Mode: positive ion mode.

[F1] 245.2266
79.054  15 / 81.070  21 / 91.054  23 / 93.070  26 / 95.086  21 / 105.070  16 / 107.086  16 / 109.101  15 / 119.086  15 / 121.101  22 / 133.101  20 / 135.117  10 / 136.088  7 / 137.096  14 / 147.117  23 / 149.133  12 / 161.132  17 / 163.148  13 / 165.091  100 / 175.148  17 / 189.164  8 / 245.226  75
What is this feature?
Ion formula C18H29+; adduct and structure open. Estimated probability 1.00. Retention 10.4 min.
Peak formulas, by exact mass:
m/z 245.226 precursor
m/z 189.164 C14H21+
m/z 175.148 C13H19+
m/z 163.148 C12H19+
m/z 161.132 C12H17+
m/z 149.133 C11H17+
m/z 147.117 C11H15+
m/z 133.101 C10H13+
m/z 119.086 C9H11+
m/z 109.101 C8H13+
m/z 107.086 C8H11+
m/z 105.070 C8H9+
m/z 95.086 C7H11+
m/z 93.070 C7H9+
m/z 91.054 C7H7+
m/z 81.070 C6H9+
m/z 79.054 C6H7+

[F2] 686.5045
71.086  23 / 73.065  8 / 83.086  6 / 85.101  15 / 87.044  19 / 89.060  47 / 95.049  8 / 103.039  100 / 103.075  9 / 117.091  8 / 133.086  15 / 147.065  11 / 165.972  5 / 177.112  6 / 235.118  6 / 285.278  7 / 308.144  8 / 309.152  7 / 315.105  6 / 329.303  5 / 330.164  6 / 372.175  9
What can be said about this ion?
Tentatively CCCCCCCCCCCCCCOCCOCCOCCOCCOCCOCCOCCOCCOCCOCC(=O)O or a related isomer (C34H68O12, [M+NH4]+). Likely class: Carboxylic acids and derivatives. Estimated probability 0.52. Retention 10.4 min.
Peak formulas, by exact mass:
m/z 285.278 C18H37O2+
m/z 235.118 C10H19O6+
m/z 177.112 C8H17O4+
m/z 147.065 C6H11O4+
m/z 133.086 C6H13O3+
m/z 117.091 C6H13O2+
m/z 103.075 C5H11O2+
m/z 103.039 C4H7O3+
m/z 95.049 C6H7O+
m/z 89.060 C4H9O2+
m/z 87.044 C4H7O2+
m/z 85.101 C6H13+
m/z 83.086 C6H11+
m/z 73.065 C4H9O+
m/z 71.086 C5H11+
Chance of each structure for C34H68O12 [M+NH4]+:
CCCCCCCCCCCCCCOCCOCCOCCOCCOCCOCCOCCOCCOCCOCC(=O)O 0.48
something else 0.52

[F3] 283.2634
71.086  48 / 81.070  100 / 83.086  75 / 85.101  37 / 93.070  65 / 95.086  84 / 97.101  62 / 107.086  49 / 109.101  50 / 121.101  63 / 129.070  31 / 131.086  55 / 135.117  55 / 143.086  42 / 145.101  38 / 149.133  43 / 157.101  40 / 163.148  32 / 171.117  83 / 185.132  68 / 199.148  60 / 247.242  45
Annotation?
Likely the lipid FA 18:1 (C18H34O2, [M+H]+). Estimated probability 0.88. Retention 10.5 min.
Peak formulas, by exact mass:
m/z 247.242 C18H31+
m/z 149.133 C11H17+
m/z 109.101 C8H13+
m/z 107.086 C8H11+
m/z 97.101 C7H13+
m/z 95.086 C7H11+
m/z 93.070 C7H9+
m/z 85.101 C6H13+
m/z 83.086 C6H11+
m/z 81.070 C6H9+
m/z 71.086 C5H11+

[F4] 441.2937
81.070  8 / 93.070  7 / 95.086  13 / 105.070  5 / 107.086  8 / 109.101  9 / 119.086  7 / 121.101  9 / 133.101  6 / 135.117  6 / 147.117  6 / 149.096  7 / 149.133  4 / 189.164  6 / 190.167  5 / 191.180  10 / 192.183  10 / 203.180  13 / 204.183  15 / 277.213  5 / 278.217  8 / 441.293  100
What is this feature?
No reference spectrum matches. Formula: undetermined. Small ions: 149.133 C11H17+, 149.096 C10H13O+, 147.117 C11H15+, 133.101 C10H13+, 119.086 C9H11+, 109.101 C8H13+, 107.086 C8H11+, 105.070 C8H9+, 95.086 C7H11+, 93.070 C7H9+, 81.070 C6H9+. Retention 10.5 min.

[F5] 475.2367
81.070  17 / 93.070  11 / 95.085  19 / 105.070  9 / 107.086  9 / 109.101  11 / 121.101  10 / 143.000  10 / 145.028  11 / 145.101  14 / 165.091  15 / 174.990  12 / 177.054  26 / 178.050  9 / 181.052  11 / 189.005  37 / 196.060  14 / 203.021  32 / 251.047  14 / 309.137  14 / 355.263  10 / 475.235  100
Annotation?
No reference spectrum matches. Formula: undetermined. Small ions: 165.091 C10H13O2+, 145.101 C11H13+, 109.101 C8H13+, 107.086 C8H11+, 105.070 C8H9+, 95.085 C7H11+, 93.070 C7H9+, 81.070 C6H9+. Retention 10.5 min.

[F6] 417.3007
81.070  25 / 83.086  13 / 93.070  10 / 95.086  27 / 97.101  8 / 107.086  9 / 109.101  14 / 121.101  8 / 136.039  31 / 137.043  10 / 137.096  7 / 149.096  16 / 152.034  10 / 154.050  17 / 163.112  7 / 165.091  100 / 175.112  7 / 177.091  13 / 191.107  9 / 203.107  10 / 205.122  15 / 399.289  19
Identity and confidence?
Ion C26H41O4+, likely [M+H]+ of C26H40O4; structure open. This scan alone may not settle the call. Estimated probability 0.74. Retention 10.5 min.
Peak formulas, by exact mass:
m/z 399.289 C26H39O3+
m/z 205.122 C13H17O2+
m/z 203.107 C13H15O2+
m/z 191.107 C12H15O2+
m/z 177.091 C11H13O2+
m/z 175.112 C12H15O+
m/z 165.091 C10H13O2+
m/z 163.112 C11H15O+
m/z 149.096 C10H13O+
m/z 137.096 C9H13O+
m/z 109.101 C8H13+
m/z 107.086 C8H11+
m/z 97.101 C7H13+
m/z 95.086 C7H11+
m/z 93.070 C7H9+
m/z 83.086 C6H11+
m/z 81.070 C6H9+
Chance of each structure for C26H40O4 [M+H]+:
CC(=CCCCCC(C)C(=O)O)CCCC1(C)CCc2c(C)c(O)c(C)c(C)c2O1 0.07
CC(=CCCC(C)CCCC1(C)CCc2c(C)c(O)c(C)c(C)c2O1)CCC(=O)O (in silico) 0.04
something else 0.89

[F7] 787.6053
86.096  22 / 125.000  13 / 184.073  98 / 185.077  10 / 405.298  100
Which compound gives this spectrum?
Best ion formula, uncertain: C44H85NO8P+. The selected precursor is its M+1 isotope peak. Estimated probability 0.68. Retention 10.6 min.

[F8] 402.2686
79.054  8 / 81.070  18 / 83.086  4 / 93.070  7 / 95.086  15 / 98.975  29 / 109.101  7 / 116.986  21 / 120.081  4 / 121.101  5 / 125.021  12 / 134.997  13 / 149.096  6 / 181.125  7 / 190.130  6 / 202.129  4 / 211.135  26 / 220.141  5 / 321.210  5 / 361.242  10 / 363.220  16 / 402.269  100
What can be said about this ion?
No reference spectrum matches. Formula: undetermined. Small ions: 149.096 C10H13O+, 120.081 C8H10N+, 109.101 C8H13+, 95.086 C7H11+, 93.070 C7H9+, 83.086 C6H11+, 81.070 C6H9+, 79.054 C6H7+. Possible markers: 120.081 (phenylalanine immonium). Retention 10.6 min.

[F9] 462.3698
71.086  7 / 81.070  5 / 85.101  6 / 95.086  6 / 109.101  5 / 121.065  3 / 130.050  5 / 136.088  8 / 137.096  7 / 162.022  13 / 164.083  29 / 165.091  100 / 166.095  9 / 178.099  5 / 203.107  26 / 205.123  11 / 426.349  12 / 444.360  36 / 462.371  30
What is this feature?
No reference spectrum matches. Candidate ion formulas, none certain: C27H48N3O3+ (score 0.88, explains 88%); C25H53NO4P+ (score 0.11, explains 90%). The first would be C27H47N3O3 as [M+H]+. Under C27H48N3O3+: assigned ions: 444.360 C27H46N3O2+, 426.349 C27H44N3O+, 205.123 C13H17O2+, 203.107 C13H15O2+, 165.091 C10H13O2+, 137.096 C9H13O+, 130.050 C5H8NO3+, 109.101 C8H13+, 95.086 C7H11+, 85.101 C6H13+, 81.070 C6H9+, 71.086 C5H11+. Losses from the precursor: H2O to 444.360, 2 H2O to 426.349. Retention 10.6 min.

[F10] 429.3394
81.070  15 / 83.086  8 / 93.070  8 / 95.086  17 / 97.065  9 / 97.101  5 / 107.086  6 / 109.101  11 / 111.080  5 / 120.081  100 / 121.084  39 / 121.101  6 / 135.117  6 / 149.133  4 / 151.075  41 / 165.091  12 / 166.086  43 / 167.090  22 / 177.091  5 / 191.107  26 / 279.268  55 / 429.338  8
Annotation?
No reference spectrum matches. Formula: undetermined. Small ions: 165.091 C10H13O2+, 151.075 C9H11O2+, 120.081 C8H10N+, 109.101 C8H13+, 107.086 C8H11+, 97.065 C6H9O+, 95.086 C7H11+, 93.070 C7H9+, 83.086 C6H11+, 81.070 C6H9+. Possible markers: 120.081 (phenylalanine immonium). Retention 10.6 min.

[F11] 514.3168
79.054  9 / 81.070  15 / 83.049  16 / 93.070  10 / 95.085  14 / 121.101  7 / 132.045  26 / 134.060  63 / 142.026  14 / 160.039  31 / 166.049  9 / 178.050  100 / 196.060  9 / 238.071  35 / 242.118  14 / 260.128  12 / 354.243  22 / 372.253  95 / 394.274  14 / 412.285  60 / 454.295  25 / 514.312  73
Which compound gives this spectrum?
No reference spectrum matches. Candidate ion formulas, none certain: C30H44NO6+ (score 0.89, explains 100%). Under C30H44NO6+: main product ions: 454.295 C28H40NO4+, 412.285 C26H38NO3+, 394.274 C26H36NO2+, 372.253 C23H34NO3+, 354.243 C23H32NO2+, 260.128 C15H18NO3+, 242.118 C15H16NO2+, 238.071 C11H12NO5+, 196.060 C9H10NO4+, 178.050 C9H8NO3+, 166.049 C8H8NO3+, 160.039 C9H6NO2+, 95.085 C7H11+, 93.070 C7H9+, 83.049 C5H7O+, 81.070 C6H9+, 79.054 C6H7+. Losses from the precursor: C2H4O2 to 454.295. Retention 10.7 min.

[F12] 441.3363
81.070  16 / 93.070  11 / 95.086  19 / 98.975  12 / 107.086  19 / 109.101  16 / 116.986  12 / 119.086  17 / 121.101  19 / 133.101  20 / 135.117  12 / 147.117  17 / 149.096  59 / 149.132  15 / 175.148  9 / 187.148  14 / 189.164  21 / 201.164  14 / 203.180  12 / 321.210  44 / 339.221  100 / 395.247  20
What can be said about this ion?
Ion formula C29H45O3+; adduct and structure open. Estimated probability 0.92. Retention 10.7 min.
Peak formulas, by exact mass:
m/z 203.180 C15H23+
m/z 201.164 C15H21+
m/z 189.164 C14H21+
m/z 187.148 C14H19+
m/z 175.148 C13H19+
m/z 149.132 C11H17+
m/z 149.096 C10H13O+
m/z 147.117 C11H15+
m/z 133.101 C10H13+
m/z 119.086 C9H11+
m/z 109.101 C8H13+
m/z 107.086 C8H11+
m/z 95.086 C7H11+
m/z 93.070 C7H9+
m/z 81.070 C6H9+

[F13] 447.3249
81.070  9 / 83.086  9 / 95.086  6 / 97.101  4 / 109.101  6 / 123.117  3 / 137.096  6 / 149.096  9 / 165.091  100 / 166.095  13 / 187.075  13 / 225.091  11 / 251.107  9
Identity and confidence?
Best ion formula, uncertain: C29H44NaO2+. Another ion of the same compound would help confirm this. Estimated probability 0.71. Retention 10.8 min.
Peak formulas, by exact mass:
m/z 187.075 C12H11O2+
m/z 165.091 C10H13O2+
m/z 149.096 C10H13O+
m/z 137.096 C9H13O+
m/z 109.101 C8H13+
m/z 95.086 C7H11+
m/z 83.086 C6H11+
m/z 81.070 C6H9+

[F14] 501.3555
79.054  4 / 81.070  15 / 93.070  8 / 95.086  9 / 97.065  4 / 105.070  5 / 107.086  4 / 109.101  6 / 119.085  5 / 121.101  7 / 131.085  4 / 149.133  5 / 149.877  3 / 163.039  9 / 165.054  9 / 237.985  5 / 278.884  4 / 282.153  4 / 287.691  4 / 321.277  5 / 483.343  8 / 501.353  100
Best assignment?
Best ion formula, uncertain: C29H50NaO5+. This spectrum alone may not be enough to confirm it. Estimated probability 0.52. Retention 10.8 min.
Peak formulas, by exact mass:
m/z 501.353 precursor
m/z 483.343 C29H48NaO4+
m/z 321.277 C19H38NaO2+
m/z 165.054 C9H9O3+
m/z 163.039 C9H7O3+
m/z 149.133 C11H17+
m/z 131.085 C10H11+
m/z 119.085 C9H11+
m/z 109.101 C8H13+
m/z 107.086 C8H11+
m/z 105.070 C8H9+
m/z 97.065 C6H9O+
m/z 95.086 C7H11+
m/z 93.070 C7H9+
m/z 81.070 C6H9+
m/z 79.054 C6H7+

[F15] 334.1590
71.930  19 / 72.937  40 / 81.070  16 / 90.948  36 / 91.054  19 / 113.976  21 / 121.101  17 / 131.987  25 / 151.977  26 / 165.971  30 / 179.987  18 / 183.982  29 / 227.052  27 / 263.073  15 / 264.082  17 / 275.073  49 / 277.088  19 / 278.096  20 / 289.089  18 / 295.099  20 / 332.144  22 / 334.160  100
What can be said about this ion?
Probably not a sample metabolite as such: iron adduct ion, FeC15H33NOCl+. Estimated probability 0.90. Retention 10.8 min.

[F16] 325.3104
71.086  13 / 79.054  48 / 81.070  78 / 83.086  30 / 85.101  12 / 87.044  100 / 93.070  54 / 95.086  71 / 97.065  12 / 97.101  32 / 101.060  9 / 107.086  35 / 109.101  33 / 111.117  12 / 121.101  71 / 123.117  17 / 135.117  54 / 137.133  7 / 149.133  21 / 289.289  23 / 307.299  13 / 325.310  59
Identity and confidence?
Tentatively the lipid FA 21:1 (C21H40O2, [M+H]+). Estimated probability 0.68. Retention 10.8 min.
Peak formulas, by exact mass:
m/z 325.310 precursor
m/z 307.299 C21H39O+
m/z 289.289 C21H37+
m/z 149.133 C11H17+
m/z 137.133 C10H17+
m/z 123.117 C9H15+
m/z 111.117 C8H15+
m/z 109.101 C8H13+
m/z 107.086 C8H11+
m/z 101.060 C5H9O2+
m/z 97.101 C7H13+
m/z 97.065 C6H9O+
m/z 95.086 C7H11+
m/z 93.070 C7H9+
m/z 87.044 C4H7O2+
m/z 85.101 C6H13+
m/z 83.086 C6H11+
m/z 81.070 C6H9+
m/z 79.054 C6H7+
m/z 71.086 C5H11+

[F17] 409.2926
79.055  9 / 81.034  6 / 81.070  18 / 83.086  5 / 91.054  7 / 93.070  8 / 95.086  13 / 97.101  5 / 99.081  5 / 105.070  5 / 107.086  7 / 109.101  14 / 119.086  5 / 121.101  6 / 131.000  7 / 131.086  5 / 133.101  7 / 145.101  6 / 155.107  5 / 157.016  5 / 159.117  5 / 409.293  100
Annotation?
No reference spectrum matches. Formula: undetermined. Small ions: 159.117 C12H15+, 155.107 C9H15O2+, 145.101 C11H13+, 133.101 C10H13+, 131.086 C10H11+, 119.086 C9H11+, 109.101 C8H13+, 107.086 C8H11+, 105.070 C8H9+, 99.081 C6H11O+, 97.101 C7H13+, 95.086 C7H11+, 93.070 C7H9+, 91.054 C7H7+, 83.086 C6H11+, 81.070 C6H9+, 81.034 C5H5O+, 79.055 C6H7+. Possible markers: 91.054 (benzyl or tropylium). Retention 10.8 min.

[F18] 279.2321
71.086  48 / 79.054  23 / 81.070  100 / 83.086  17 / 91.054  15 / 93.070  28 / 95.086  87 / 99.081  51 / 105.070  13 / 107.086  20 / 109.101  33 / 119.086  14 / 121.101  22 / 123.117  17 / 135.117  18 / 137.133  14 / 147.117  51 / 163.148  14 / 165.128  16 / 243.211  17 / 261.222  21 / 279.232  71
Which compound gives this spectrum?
Ion formula C18H31O2+; adduct and structure open. Estimated probability 1.00. Retention 10.8 min.
Peak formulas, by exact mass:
m/z 279.232 precursor
m/z 261.222 C18H29O+
m/z 243.211 C18H27+
m/z 165.128 C11H17O+
m/z 163.148 C12H19+
m/z 147.117 C11H15+
m/z 137.133 C10H17+
m/z 123.117 C9H15+
m/z 119.086 C9H11+
m/z 109.101 C8H13+
m/z 107.086 C8H11+
m/z 105.070 C8H9+
m/z 99.081 C6H11O+
m/z 95.086 C7H11+
m/z 93.070 C7H9+
m/z 91.054 C7H7+
m/z 83.086 C6H11+
m/z 81.070 C6H9+
m/z 79.054 C6H7+
m/z 71.086 C5H11+

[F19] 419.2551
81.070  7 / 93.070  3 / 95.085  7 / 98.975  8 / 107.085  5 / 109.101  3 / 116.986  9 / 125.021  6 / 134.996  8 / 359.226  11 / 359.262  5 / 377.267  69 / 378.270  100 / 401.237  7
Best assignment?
Best ion formula, uncertain: C23H40KO4+. Another ion of the same compound would help confirm this. Retention 10.9 min.

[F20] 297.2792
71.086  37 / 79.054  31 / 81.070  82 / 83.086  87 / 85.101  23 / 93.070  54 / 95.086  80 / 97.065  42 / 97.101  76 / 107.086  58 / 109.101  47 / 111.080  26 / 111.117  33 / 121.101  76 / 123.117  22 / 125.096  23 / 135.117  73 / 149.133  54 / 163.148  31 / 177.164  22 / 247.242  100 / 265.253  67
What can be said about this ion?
Tentatively the lipid FA 18:1 methyl ester (C19H36O2, [M+H]+). Estimated probability 0.63. Retention 10.9 min.
Peak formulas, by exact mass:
m/z 265.253 C18H33O+
m/z 247.242 C18H31+
m/z 163.148 C12H19+
m/z 149.133 C11H17+
m/z 125.096 C8H13O+
m/z 123.117 C9H15+
m/z 111.117 C8H15+
m/z 111.080 C7H11O+
m/z 109.101 C8H13+
m/z 107.086 C8H11+
m/z 97.101 C7H13+
m/z 97.065 C6H9O+
m/z 95.086 C7H11+
m/z 93.070 C7H9+
m/z 85.101 C6H13+
m/z 83.086 C6H11+
m/z 81.070 C6H9+
m/z 79.054 C6H7+
m/z 71.086 C5H11+

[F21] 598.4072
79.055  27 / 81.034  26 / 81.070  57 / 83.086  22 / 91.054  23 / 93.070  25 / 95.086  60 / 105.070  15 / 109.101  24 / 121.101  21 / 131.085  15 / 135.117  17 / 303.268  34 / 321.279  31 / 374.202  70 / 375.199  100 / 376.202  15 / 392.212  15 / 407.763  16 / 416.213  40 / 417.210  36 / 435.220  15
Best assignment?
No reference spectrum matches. Formula: undetermined. Small ions: 131.085 C10H11+, 109.101 C8H13+, 105.070 C8H9+, 95.086 C7H11+, 93.070 C7H9+, 91.054 C7H7+, 83.086 C6H11+, 81.070 C6H9+, 81.034 C5H5O+, 79.055 C6H7+. Possible markers: 91.054 (benzyl or tropylium). Retention 11.0 min.

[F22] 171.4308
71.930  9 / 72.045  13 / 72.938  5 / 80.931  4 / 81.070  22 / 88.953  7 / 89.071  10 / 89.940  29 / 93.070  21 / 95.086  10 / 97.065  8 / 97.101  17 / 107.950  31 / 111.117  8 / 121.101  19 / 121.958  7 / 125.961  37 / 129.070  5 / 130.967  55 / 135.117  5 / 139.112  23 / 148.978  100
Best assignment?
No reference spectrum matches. Formula: undetermined. Retention 11.0 min.

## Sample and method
Organisms in the study include: Homo sapiens, Solanum lycopersicum
Acquired on: Q Exactive
Study design: Benchmark dataset of mixtures of four extracts (human serum reference material, two human fecal samples, tomato seedling) combined at defined ratios. Runs were acquired on a Q Exactive under three chromatographic conditions to test ordination methods on gradients of sample proportions.
Group: mixture percent fecal 1_fecal 2_tomato_serum: 50_50_0_0
Material: mixture of extracts
Method: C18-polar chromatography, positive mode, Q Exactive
Extract: 70/30 methanol/water, SPE
Data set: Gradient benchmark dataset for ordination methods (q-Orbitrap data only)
